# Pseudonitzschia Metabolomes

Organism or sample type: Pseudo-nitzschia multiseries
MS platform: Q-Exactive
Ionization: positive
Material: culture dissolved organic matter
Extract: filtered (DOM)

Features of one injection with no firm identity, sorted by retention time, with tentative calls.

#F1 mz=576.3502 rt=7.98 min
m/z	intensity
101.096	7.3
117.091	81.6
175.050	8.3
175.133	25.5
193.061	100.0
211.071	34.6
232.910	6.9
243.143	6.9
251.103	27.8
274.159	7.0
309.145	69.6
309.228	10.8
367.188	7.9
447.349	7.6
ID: Likely formula C27H46N2O10 ([M+NH4]+, ion C27H50N3O10+). Another ion of the same compound would help confirm this. Confidence 0.74.
Peaks:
  101.096 = C6H13O+
  117.091 = C6H13O2+
  175.050 = C9H7N2O2+
  175.133 = C9H19O3+
  193.061 = C9H9N2O3+
  211.071 = C9H11N2O4+
  251.103 = C12H15N2O4+
  274.159 = C20H20N+
  309.145 = C15H21N2O5+
  309.228 = C15H33O6+

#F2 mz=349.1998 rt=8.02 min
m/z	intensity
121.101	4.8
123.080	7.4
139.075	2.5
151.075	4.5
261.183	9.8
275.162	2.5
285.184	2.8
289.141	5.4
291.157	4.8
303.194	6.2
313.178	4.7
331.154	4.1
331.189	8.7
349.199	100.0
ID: The ion is C20H29O5+. A better scan would help confirm this.

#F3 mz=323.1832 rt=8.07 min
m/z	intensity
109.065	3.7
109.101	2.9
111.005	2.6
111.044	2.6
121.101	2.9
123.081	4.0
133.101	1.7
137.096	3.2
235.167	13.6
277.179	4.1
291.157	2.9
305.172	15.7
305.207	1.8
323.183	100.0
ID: Ion formula probably C16H28NaO5+. Confidence 0.80.
Peaks:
  109.065 = C7H9O+
  109.101 = C8H13+
  111.005 = C3H4NaO3+
  111.044 = C6H7O2+
  121.101 = C9H13+
  123.081 = C8H11O+
  133.101 = C10H13+
  137.096 = C9H13O+
  235.167 = C13H24NaO2+ (C3H4O3 lost)
  277.179 = C15H26NaO3+ (CH2O2 lost)
  291.157 = C15H24NaO4+ (CH4O lost)
  305.172 = C16H26NaO4+ (H2O lost)
  323.183 = precursor

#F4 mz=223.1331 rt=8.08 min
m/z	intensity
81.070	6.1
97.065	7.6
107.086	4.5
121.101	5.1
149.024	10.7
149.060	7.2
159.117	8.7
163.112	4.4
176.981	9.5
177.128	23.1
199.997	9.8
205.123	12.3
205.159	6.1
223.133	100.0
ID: Likely formula C13H18O3 ([M+H]+, ion C13H19O3+). Confidence 0.75.
Peaks:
  81.070 = C6H9+
  97.065 = C6H9O+
  107.086 = C8H11+
  121.101 = C9H13+
  149.060 = C9H9O2+ (C4H10O lost)
  159.117 = C12H15+ (CH2O2 + H2O lost)
  163.112 = C11H15O+ (C2H4O2 lost)
  177.128 = C12H17O+ (CH2O2 lost)
  205.123 = C13H17O2+ (H2O lost)
  223.133 = precursor

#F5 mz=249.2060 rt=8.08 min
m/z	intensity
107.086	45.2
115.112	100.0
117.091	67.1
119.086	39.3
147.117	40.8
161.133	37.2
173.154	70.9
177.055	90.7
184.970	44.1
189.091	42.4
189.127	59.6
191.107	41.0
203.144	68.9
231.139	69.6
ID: Likely formula C13H28O4 ([M+H]+, ion C13H29O4+).

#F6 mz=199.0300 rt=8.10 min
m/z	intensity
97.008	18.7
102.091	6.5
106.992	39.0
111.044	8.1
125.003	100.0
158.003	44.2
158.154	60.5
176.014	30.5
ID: No annotation.

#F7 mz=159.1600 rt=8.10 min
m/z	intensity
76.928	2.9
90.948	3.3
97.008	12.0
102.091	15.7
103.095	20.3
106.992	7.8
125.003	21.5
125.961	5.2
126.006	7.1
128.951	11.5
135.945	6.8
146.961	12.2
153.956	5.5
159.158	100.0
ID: By mass alone: 102.091 C5H12NO+.

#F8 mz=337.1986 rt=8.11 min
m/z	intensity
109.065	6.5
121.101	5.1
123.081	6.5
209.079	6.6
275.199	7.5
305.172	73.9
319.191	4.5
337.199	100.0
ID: Likely formula C17H30O5 ([M+Na]+, ion C17H30NaO5+). Confidence 0.81.
Peaks:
  109.065 = C7H9O+
  121.101 = C9H13+
  123.081 = C8H11O+
  209.079 = C9H14NaO4+
  275.199 = C16H28NaO2+ (CH2O3 lost)
  305.172 = C16H26NaO4+ (CH4O lost)
  337.199 = precursor

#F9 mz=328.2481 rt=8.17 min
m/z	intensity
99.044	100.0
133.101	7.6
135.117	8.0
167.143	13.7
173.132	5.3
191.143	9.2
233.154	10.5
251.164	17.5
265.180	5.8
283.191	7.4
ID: Ion formula probably C18H34NO4+. Another ion of the same compound would help confirm this. Confidence 0.58.
Peaks:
  99.044 = C5H7O2+
  133.101 = C10H13+
  135.117 = C10H15+
  167.143 = C11H19O+
  173.132 = C13H17+
  233.154 = C15H21O2+ (C3H13NO2 lost)
  251.164 = C15H23O3+ (C3H11NO lost)
  265.180 = C16H25O3+ (C2H9NO lost)
  283.191 = C16H27O4+ (C2H7N lost)

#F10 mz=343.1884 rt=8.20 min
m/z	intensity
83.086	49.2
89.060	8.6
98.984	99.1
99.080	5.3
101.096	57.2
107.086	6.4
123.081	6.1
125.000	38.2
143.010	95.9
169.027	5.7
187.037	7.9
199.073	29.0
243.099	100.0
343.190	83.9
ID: [M+H]+ of C14H31O7P; best candidate, uncertain: bis(2-butoxyethyl) 2-hydroxyethyl phosphate, CCCCOCCOP(=O)(OCCO)OCCOCCCC. Class: Organic phosphoric acids and derivatives. Confidence 0.63.
Peaks:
  83.086 = C6H11+
  89.060 = C4H9O2+
  98.984 = H4O4P+
  99.080 = C6H11O+
  101.096 = C6H13O+
  107.086 = C8H11+
  123.081 = C8H11O+
  125.000 = C2H6O4P+
  143.010 = C2H8O5P+
  169.027 = C4H10O5P+
  187.037 = C4H12O6P+
  199.073 = C6H16O5P+
  243.099 = C8H20O6P+
  343.190 = precursor
Chance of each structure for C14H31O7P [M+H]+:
  bis(2-butoxyethyl) 2-hydroxyethyl phosphate, CCCCOCCOP(=O)(OCCO)OCCOCCCC 0.63
  CCCCOCCOCCOP(=O)(O)OCCOCCCC (in silico) 0.05
  other 0.32

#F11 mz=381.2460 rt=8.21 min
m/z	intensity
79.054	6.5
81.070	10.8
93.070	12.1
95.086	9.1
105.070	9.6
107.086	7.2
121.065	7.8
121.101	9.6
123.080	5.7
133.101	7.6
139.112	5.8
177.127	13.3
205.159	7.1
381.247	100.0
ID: Formula candidates: C22H37O3S+, score 0.51. Under C22H37O3S+: peaks explained: 205.159 C14H21O+, 177.127 C12H17O+, 139.112 C9H15O+, 133.101 C10H13+, 123.080 C8H11O+, 121.101 C9H13+, 121.065 C8H9O+, 107.086 C8H11+, 105.070 C8H9+, 95.086 C7H11+, 93.070 C7H9+, 81.070 C6H9+, 79.054 C6H7+.

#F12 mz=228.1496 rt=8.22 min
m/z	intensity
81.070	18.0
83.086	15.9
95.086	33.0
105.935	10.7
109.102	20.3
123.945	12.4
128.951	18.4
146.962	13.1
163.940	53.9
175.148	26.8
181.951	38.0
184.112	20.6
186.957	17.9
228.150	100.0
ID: Ion formula probably C14H18N3+. A better scan would help confirm this.

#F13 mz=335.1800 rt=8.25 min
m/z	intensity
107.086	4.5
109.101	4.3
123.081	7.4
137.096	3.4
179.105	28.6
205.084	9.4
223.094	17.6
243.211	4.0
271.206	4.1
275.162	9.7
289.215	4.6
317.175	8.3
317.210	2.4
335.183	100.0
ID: By mass alone: 123.081 C8H11O+, 109.101 C8H13+, 107.086 C8H11+.

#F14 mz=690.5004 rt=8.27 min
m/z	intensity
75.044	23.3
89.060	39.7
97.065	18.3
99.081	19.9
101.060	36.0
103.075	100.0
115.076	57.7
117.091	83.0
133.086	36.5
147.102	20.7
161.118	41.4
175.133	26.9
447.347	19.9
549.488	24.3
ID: Likely formula C33H68O13 ([M+NH4]+, ion C33H72NO13+). Confidence 0.75.
Peaks:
  75.044 = C3H7O2+
  89.060 = C4H9O2+
  97.065 = C6H9O+
  99.081 = C6H11O+
  101.060 = C5H9O2+
  103.075 = C5H11O2+
  115.076 = C6H11O2+
  117.091 = C6H13O2+
  133.086 = C6H13O3+
  147.102 = C7H15O3+
  161.118 = C8H17O3+
  175.133 = C9H19O3+

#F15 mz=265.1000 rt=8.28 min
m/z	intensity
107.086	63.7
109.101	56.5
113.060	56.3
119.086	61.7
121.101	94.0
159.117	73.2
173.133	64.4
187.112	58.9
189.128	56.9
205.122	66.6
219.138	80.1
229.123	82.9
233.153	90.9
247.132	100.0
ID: Losses from the precursor: HCl to 229.123. By mass alone: 173.133 C13H17+, 159.117 C12H15+, 121.101 C9H13+, 119.086 C9H11+, 113.060 C6H9O2+, 109.101 C8H13+, 107.086 C8H11+.

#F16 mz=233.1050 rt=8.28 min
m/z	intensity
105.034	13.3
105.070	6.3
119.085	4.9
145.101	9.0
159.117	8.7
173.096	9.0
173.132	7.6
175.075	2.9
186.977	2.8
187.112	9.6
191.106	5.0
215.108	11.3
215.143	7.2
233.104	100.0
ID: Ion formula probably C14H14N2Na+. Another ion of the same compound would help confirm this.

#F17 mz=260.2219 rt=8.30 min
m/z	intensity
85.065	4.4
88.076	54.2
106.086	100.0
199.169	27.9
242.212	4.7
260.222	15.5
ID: Likely N,N-bis(2-hydroxyethyl)decanamide, CCCCCCCCCC(=O)N(CCO)CCO (C14H29NO3, [M+H]+). Class: Fatty Acyls. Confidence 0.77.
Peaks:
  85.065 = C5H9O+
  88.076 = C4H10NO+
  106.086 = C4H12NO2+
  199.169 = C12H23O2+ (C2H7NO lost)
  242.212 = C14H28NO2+ (H2O lost)
  260.222 = precursor
Chance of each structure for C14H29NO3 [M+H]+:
  N,N-bis(2-hydroxyethyl)decanamide, CCCCCCCCCC(=O)N(CCO)CCO 0.77
  other 0.23

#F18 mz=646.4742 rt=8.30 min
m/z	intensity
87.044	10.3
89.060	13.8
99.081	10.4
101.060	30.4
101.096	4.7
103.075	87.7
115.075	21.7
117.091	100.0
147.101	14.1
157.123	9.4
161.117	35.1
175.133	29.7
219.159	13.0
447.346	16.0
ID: Likely formula C31H64O12 ([M+NH4]+, ion C31H68NO12+). Confidence 0.83.
Peaks:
  87.044 = C4H7O2+
  89.060 = C4H9O2+
  99.081 = C6H11O+
  101.060 = C5H9O2+
  101.096 = C6H13O+
  103.075 = C5H11O2+
  115.075 = C6H11O2+
  117.091 = C6H13O2+
  147.101 = C7H15O3+
  157.123 = C9H17O2+
  161.117 = C8H17O3+
  175.133 = C9H19O3+
  219.159 = C11H23O4+

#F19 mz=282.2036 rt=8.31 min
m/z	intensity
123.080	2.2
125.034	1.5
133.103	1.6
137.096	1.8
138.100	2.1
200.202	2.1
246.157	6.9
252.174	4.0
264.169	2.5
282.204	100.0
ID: The ion is C14H29NNaO3+. Another ion of the same compound would help confirm this.

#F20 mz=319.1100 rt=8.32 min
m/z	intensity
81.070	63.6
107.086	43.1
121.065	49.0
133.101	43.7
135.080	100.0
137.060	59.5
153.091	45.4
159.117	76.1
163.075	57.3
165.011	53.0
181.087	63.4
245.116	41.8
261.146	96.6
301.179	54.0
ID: By mass alone: 159.117 C12H15+, 135.080 C9H11O+, 133.101 C10H13+, 121.065 C8H9O+, 107.086 C8H11+, 81.070 C6H9+.

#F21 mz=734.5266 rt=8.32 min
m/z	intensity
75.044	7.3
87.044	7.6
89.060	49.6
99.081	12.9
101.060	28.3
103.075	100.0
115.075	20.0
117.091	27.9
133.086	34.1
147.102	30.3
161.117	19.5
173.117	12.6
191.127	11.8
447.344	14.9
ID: Ion formula probably C35H76NO14+. Confidence 0.65.
Peaks:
  75.044 = C3H7O2+
  87.044 = C4H7O2+
  89.060 = C4H9O2+
  99.081 = C6H11O+
  101.060 = C5H9O2+
  103.075 = C5H11O2+
  115.075 = C6H11O2+
  117.091 = C6H13O2+
  133.086 = C6H13O3+
  147.102 = C7H15O3+
  161.117 = C8H17O3+
  173.117 = C9H17O3+
  191.127 = C9H19O4+

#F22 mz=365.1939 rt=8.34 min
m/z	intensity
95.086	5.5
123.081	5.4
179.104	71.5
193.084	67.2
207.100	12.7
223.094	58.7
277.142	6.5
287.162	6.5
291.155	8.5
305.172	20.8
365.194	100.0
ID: Likely formula C18H30O6 ([M+Na]+, ion C18H30NaO6+). Confidence 0.84.
Peaks:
  95.086 = C7H11+
  123.081 = C8H11O+
  179.104 = C9H16NaO2+
  193.084 = C9H14NaO3+
  207.100 = C10H16NaO3+
  223.094 = C10H16NaO4+
  277.142 = C14H22NaO4+ (C4H8O2 lost)
  287.162 = C16H24NaO3+ (C2H6O3 lost)
  305.172 = C16H26NaO4+ (C2H4O2 lost)
  365.194 = precursor

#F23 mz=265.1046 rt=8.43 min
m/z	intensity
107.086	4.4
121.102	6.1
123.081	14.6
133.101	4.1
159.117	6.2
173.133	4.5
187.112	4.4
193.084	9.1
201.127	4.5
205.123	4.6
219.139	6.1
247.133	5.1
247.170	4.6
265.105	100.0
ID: Likely formula C12H18O5 ([M+Na]+, ion C12H18NaO5+). Confidence 0.82.
Peaks:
  107.086 = C8H11+
  121.102 = C9H13+
  123.081 = C8H11O+
  133.101 = C10H13+
  193.084 = C9H14NaO3+ (C3H4O2 lost)
  265.105 = precursor

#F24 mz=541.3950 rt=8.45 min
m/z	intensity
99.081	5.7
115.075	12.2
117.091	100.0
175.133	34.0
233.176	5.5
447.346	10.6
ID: [M+H]+ of C27H56O10; best candidate, uncertain: PPG (9), CC(O)COC(C)COC(C)COC(C)COC(C)COC(C)COC(C)COC(C)COC(C)CO. Class: Organooxygen compounds. Confidence 0.67.
Peaks:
  99.081 = C6H11O+
  115.075 = C6H11O2+
  117.091 = C6H13O2+
  175.133 = C9H19O3+
  233.176 = C12H25O4+
Chance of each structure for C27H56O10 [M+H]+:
  PPG (9), CC(O)COC(C)COC(C)COC(C)COC(C)COC(C)COC(C)COC(C)COC(C)CO 0.67
  other 0.33

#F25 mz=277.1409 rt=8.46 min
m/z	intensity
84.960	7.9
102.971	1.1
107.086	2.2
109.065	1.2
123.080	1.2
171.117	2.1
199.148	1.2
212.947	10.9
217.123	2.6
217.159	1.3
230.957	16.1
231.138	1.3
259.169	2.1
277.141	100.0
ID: The ion is C14H22NaO4+. Another ion of the same compound would help confirm this.

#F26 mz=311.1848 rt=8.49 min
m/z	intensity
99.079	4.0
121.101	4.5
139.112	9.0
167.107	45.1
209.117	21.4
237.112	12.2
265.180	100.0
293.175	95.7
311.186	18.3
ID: Ion formula probably C17H27O5+. A better scan would help confirm this. Confidence 0.88.
Peaks:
  121.101 = C9H13+
  139.112 = C9H15O+
  167.107 = C10H15O2+
  209.117 = C12H17O3+
  237.112 = C13H17O4+ (C4H10O lost)
  265.180 = C16H25O3+ (CH2O2 lost)
  293.175 = C17H25O4+ (H2O lost)
  311.186 = precursor

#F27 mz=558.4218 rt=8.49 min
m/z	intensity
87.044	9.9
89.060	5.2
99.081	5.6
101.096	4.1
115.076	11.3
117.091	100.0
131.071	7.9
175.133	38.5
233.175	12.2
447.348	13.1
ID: [M+NH4]+ of C27H56O10; best candidate, uncertain: PPG (9), CC(O)COC(C)COC(C)COC(C)COC(C)COC(C)COC(C)COC(C)COC(C)CO. Class: Organooxygen compounds. Confidence 0.66.
Peaks:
  87.044 = C4H7O2+
  89.060 = C4H9O2+
  99.081 = C6H11O+
  101.096 = C6H13O+
  115.076 = C6H11O2+
  117.091 = C6H13O2+
  131.071 = C6H11O3+
  175.133 = C9H19O3+
  233.175 = C12H25O4+
Chance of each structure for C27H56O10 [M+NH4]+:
  PPG (9), CC(O)COC(C)COC(C)COC(C)COC(C)COC(C)COC(C)COC(C)COC(C)CO 0.66
  other 0.34

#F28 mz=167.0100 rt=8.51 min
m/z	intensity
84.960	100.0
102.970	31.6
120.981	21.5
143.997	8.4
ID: Probably not a sample metabolite as such: calcium adduct ion, CaC3H8N2O2Na+. Confidence 0.86.

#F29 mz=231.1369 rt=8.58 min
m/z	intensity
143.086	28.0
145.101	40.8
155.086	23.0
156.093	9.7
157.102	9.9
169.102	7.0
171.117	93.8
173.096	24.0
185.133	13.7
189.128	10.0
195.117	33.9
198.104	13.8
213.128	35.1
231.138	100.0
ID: By mass alone: 171.117 C13H15+, 169.102 C13H13+, 157.102 C12H13+, 155.086 C12H11+, 145.101 C11H13+, 143.086 C11H11+. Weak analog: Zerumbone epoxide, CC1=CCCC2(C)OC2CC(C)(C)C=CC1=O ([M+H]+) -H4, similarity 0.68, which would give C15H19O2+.
